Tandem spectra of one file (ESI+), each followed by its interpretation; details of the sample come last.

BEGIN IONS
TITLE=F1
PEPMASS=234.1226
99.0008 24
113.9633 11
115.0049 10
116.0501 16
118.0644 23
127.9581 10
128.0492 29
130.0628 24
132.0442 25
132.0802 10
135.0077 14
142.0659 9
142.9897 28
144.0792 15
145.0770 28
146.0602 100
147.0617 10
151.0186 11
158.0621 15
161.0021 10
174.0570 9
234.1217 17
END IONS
Best ion formula, uncertain: C12H16N3O2+. (p = 0.63). It comes off at 147 s.
Annotated peaks: 234.1217 = precursor | 146.0602 = C9H8NO+ | 145.0770 = C9H9N2+ | 144.0792 = C10H10N+ | 142.0659 = C10H8N+ | 132.0802 = C9H10N+ | 132.0442 = C8H6NO+ | 130.0628 = C9H8N+ | 128.0492 = C9H6N+ | 118.0644 = C8H8N+ | 116.0501 = C8H6N+

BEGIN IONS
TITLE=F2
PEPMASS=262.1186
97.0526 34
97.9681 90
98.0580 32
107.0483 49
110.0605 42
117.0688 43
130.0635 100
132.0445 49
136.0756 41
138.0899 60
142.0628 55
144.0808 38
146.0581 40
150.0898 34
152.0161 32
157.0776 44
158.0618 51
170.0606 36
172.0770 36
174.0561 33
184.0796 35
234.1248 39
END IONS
Precursor loses CO to 234.1248. Candidate ion formulas, none certain: C10H20N3O3S+, score 0.09. It comes off at 144 s.

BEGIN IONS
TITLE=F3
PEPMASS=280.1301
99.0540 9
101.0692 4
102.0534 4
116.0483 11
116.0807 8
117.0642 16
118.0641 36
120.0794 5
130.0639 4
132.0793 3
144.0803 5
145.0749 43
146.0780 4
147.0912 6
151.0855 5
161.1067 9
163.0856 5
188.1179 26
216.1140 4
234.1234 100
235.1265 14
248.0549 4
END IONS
Precursor loses CH2O2 to 234.1234. Candidate ion formulas, none certain: C11H23NO5P+, score 0.23; C10H22N3O4S+, score 0.12; C13H18N3O4+, score 0.10. It comes off at 169 s.

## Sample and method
Organism or sample type: Photorhabdus or Xenorhabdus
Acquired on: impact
Preparation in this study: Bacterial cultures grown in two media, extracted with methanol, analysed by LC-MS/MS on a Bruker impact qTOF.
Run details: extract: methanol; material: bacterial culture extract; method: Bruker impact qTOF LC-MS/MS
Dataset: PhotoXeno Thai screen
